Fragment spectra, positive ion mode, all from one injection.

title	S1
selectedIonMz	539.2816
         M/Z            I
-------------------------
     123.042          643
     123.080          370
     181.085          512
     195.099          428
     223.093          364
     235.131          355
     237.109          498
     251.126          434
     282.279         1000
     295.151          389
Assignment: Unassigned. Retention time: 626 s.

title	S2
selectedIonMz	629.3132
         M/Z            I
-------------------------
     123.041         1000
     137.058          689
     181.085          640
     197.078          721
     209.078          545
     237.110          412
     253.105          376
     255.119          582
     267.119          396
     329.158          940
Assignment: Ranked ion formulas (unconfirmed): C29H50NaO13+, score 0.11. Retention time: 575 s.

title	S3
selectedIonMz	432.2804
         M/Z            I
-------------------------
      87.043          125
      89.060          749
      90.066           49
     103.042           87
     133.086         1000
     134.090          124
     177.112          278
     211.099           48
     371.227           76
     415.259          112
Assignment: Fragments: 177.112 C8H17O4+, 133.086 C6H13O3+, 89.060 C4H9O2+. [M+NH4]+ of C18H38O10, probably Nonaethylene glycol, OCCOCCOCCOCCOCCOCCOCCOCCOCCO. Likely class: Organooxygen compounds. Estimated probability 0.85. Retention time: 211 s.
Candidates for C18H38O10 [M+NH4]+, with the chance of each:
  85% Nonaethylene glycol, OCCOCCOCCOCCOCCOCCOCCOCCOCCO
  15% something else

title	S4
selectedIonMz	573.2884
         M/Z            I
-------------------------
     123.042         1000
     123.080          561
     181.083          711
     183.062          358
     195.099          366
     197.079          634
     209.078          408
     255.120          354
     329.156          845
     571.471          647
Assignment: Ranked ion formulas (unconfirmed): C26H46NaO12+, score 0.09. Retention time: 605 s.

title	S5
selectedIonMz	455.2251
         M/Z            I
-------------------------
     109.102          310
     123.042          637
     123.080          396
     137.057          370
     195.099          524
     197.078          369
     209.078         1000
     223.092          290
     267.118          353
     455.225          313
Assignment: Ion C21H36NaO9+, likely [M+Na]+ of C21H36O9; structure open. This scan alone may not settle the call. Estimated probability 0.84. Retention time: 605 s.

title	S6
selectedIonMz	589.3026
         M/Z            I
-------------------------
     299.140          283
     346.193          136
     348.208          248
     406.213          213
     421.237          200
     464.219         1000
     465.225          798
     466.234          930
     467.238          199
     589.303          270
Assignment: Main product ions: 465.225 C28H33O6+, 348.208 C22H26N3O+, 299.140 C17H19N2O3+. Ion C33H41N4O6+, likely [M+H]+ of C33H40N4O6; structure open. Likely class: Tetrapyrroles and derivatives. Estimated probability 0.87. Retention time: 309 s.
Candidates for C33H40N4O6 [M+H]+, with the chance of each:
  13% CC=C1C(=CC2=NC(=Cc3[nH]c(CC4NC(=O)C(CC)=C4C)c(C)c3CCC(=O)O)C(CCC(=O)O)=C2C)NC(=O)C1C (in silico)
  87% something else

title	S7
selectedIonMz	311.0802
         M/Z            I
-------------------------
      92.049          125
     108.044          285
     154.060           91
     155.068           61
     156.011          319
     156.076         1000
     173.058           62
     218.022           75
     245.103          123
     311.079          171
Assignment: [M+H]+ of C12H14N4O4S, probably Sulfadimethoxine, COc1cc(NS(=O)(=O)c2ccc(N)cc2)nc(OC)n1. Likely class: Benzene and substituted derivatives. Estimated probability 0.79. Retention time: 259 s.
Candidates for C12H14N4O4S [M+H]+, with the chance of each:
  79% Sulfadimethoxine, COc1cc(NS(=O)(=O)c2ccc(N)cc2)nc(OC)n1
  9% sulphamoprine, COc1cc(OC)nc(NS(=O)(=O)c2ccc(N)cc2)n1
  5% Sulfadoxine, COc1ncnc(NS(=O)(=O)c2ccc(N)cc2)c1OC
  7% something else

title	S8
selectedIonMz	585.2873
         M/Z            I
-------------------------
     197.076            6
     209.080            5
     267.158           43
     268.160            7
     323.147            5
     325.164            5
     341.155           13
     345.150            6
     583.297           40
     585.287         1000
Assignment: Best ion formula, uncertain: C24H50KO13+. Another ion of the same compound would help confirm this. Retention time: 229 s.

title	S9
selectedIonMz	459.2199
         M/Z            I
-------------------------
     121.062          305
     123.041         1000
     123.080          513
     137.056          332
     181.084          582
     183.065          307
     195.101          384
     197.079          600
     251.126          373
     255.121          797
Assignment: Best ion formula, uncertain: C20H36NaO10+. Another ion of the same compound would help confirm this. Estimated probability 0.84. Retention time: 603 s.

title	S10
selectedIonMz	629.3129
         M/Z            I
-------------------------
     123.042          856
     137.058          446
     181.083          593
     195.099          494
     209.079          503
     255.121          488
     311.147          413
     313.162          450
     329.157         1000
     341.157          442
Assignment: Ranked ion formulas (unconfirmed): C29H50NaO13+, score 0.10. Retention time: 613 s.

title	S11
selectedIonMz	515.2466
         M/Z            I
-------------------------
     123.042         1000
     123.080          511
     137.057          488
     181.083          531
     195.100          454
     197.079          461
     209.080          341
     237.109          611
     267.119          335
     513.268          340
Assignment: Best ion formula, uncertain: C21H35N6O9+. This spectrum alone may not be enough to confirm it. Estimated probability 0.62. Retention time: 604 s.

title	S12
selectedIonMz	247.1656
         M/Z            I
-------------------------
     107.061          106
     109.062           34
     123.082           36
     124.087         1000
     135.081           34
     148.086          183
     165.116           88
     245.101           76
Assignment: Peaks explained: 148.086 C8H10N3+, 124.087 C6H10N3+, 107.061 C6H7N2+. Best ion formula, uncertain: C12H19N6+. Estimated probability 0.74. Retention time: 571 s.

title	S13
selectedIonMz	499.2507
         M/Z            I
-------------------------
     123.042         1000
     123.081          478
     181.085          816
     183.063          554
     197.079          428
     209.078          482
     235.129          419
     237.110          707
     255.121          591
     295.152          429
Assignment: Ranked ion formulas (unconfirmed): C23H40NaO10+, score 0.13. Retention time: 584 s.

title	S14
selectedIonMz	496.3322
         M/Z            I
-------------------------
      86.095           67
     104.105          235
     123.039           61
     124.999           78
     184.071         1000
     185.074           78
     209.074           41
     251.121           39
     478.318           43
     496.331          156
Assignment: Fragments with one fitting formula: 104.105 C5H14NO+, 86.095 C5H12N+. Possible markers: 104.105 (choline). Retention time: 420 s.

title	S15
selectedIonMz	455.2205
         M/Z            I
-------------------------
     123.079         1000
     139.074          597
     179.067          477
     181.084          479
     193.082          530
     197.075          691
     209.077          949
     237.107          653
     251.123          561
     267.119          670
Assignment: Ion C21H36NaO9+, likely [M+Na]+ of C21H36O9; structure open. This scan alone may not settle the call. Estimated probability 0.77. Retention time: 483 s.

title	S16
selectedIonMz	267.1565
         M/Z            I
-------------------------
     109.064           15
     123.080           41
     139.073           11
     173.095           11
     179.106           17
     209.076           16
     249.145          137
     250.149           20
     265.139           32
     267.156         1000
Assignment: The ion is C15H23O4+. This scan alone may not settle the call. Retention time: 231 s.

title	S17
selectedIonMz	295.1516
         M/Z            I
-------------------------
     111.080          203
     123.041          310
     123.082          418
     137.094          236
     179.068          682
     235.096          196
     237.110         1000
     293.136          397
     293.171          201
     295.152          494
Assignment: Best ion formula, uncertain: C14H24NaO5+. This scan alone may not settle the call. Estimated probability 0.72. Retention time: 610 s.

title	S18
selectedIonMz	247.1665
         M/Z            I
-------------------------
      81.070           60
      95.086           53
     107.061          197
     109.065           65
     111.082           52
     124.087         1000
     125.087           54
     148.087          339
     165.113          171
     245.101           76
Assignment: Main product ions: 148.087 C8H10N3+, 124.087 C6H10N3+. Best ion formula, uncertain: C12H19N6+. Estimated probability 0.74. Retention time: 569 s.

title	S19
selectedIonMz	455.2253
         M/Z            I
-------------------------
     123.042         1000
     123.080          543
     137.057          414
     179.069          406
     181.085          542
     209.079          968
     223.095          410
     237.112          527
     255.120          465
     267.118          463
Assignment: Ion C21H36NaO9+, likely [M+Na]+ of C21H36O9; structure open. This scan alone may not settle the call. Estimated probability 0.83. Retention time: 607 s.

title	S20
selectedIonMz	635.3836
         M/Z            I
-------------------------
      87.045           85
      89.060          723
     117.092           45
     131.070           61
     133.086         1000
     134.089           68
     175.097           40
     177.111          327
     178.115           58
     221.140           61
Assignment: Assigned ions: 177.111 C8H17O4+, 133.086 C6H13O3+, 89.060 C4H9O2+. [M+H]+ of C28H58O15, probably HO-PEG14-OH, OCCOCCOCCOCCOCCOCCOCCOCCOCCOCCOCCOCCOCCOCCO. Likely class: Organooxygen compounds. Estimated probability 0.81. Retention time: 239 s.
Candidates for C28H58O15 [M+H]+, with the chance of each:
  81% HO-PEG14-OH, OCCOCCOCCOCCOCCOCCOCCOCCOCCOCCOCCOCCOCCOCCO
  19% something else

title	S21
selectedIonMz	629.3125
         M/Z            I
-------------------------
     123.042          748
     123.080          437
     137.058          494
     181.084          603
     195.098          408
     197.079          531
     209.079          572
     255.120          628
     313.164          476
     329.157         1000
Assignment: Ranked ion formulas (unconfirmed): C29H50NaO13+, score 0.09. Retention time: 606 s.

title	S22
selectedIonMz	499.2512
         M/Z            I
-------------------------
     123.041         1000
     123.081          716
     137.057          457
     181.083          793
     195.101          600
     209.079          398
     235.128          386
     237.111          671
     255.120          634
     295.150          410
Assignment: No confident match or formula. Retention time: 616 s.

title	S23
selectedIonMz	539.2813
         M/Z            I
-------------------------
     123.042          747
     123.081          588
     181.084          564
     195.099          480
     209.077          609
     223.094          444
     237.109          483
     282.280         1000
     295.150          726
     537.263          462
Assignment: Best ion formula, uncertain: C26H44NaO10+. This spectrum alone may not be enough to confirm it. Estimated probability 0.53. Retention time: 601 s.

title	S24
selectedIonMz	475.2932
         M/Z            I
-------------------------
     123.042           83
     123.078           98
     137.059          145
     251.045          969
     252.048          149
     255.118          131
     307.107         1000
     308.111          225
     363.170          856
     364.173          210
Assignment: Assigned ions: 363.170 C20H28O4P+, 307.107 C16H20O4P+, 251.045 C12H12O4P+. Tentatively bis(2,4-ditert-butylphenyl) hydrogen phosphate, CC(C)(C)c1ccc(OP(=O)(O)Oc2ccc(C(C)(C)C)cc2C(C)(C)C)c(C(C)(C)C)c1 (C28H43O4P, [M+H]+). Likely class: Organic phosphoric acids and derivatives. Estimated probability 0.52. Retention time: 504 s.
Candidates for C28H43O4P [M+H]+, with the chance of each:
  52% bis(2,4-ditert-butylphenyl) hydrogen phosphate, CC(C)(C)c1ccc(OP(=O)(O)Oc2ccc(C(C)(C)C)cc2C(C)(C)C)c(C(C)(C)C)c1
  48% something else

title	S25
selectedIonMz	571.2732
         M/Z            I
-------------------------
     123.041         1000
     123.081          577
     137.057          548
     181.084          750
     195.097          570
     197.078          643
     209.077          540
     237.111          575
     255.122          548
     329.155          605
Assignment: Ranked ion formulas (unconfirmed): C26H44NaO12+, score 0.12. Retention time: 591 s.

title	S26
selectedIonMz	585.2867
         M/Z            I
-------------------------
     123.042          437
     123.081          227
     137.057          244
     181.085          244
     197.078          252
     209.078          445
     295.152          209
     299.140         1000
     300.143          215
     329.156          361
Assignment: Ranked ion formulas (unconfirmed): C27H46NaO12+, score 0.11. Retention time: 557 s.

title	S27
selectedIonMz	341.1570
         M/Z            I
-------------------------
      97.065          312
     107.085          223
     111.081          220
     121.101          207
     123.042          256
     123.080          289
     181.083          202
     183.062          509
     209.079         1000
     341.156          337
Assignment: Ion C15H26NaO7+, likely [M+Na]+ of C15H26O7; structure open. This scan alone may not settle the call. Estimated probability 0.86. Retention time: 597 s.

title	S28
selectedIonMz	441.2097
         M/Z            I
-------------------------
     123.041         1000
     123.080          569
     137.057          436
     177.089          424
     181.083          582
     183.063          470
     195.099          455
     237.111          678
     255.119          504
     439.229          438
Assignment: Ion C20H34NaO9+, likely [M+Na]+ of C20H34O9; structure open. This scan alone may not settle the call. Estimated probability 0.81. Retention time: 601 s.

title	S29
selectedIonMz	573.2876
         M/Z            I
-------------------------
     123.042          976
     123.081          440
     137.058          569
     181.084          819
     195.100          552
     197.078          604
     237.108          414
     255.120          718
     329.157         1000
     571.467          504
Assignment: Ranked ion formulas (unconfirmed): C26H46NaO12+, score 0.11. Retention time: 595 s.

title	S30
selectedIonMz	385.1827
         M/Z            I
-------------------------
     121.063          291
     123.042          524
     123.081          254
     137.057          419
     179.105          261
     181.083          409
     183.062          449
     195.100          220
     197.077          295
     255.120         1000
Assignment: Ranked ion formulas (unconfirmed): C17H30NaO8+, score 0.13. Retention time: 566 s.

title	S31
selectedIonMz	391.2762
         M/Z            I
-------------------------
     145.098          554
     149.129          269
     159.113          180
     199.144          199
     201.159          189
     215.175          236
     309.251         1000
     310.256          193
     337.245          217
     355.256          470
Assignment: Ranked ion formulas (unconfirmed): C19H39N2O6+, score 0.13. Losses from the precursor: 2 H2O to 355.256, 3 H2O to 337.245. Retention time: 368 s.

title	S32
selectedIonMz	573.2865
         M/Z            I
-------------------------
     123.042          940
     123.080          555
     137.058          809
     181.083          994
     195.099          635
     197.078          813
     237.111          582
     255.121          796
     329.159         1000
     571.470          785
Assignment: Ranked ion formulas (unconfirmed): C26H46NaO12+, score 0.08. Retention time: 592 s.

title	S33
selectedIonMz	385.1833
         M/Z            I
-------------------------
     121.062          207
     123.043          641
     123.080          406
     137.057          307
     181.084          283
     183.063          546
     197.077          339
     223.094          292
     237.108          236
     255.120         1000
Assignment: Ranked ion formulas (unconfirmed): C17H30NaO8+, score 0.14. Retention time: 597 s.

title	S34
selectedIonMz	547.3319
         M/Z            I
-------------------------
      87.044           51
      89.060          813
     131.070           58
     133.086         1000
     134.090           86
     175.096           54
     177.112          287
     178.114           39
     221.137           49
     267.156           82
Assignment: Assigned ions: 177.112 C8H17O4+, 133.086 C6H13O3+, 89.060 C4H9O2+. [M+H]+ of C24H50O13, probably dodecaethylene glycol, OCCOCCOCCOCCOCCOCCOCCOCCOCCOCCOCCOCCO. Likely class: Organooxygen compounds. Estimated probability 0.81. Retention time: 230 s.
Candidates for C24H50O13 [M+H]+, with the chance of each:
  81% dodecaethylene glycol, OCCOCCOCCOCCOCCOCCOCCOCCOCCOCCOCCOCCO
  19% something else

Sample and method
Organism or sample type: Homo sapiens
Instrument: maXis
Extract: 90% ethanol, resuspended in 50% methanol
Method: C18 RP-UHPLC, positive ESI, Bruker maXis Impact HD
Material: feces (swab extract)
Project: feeding study
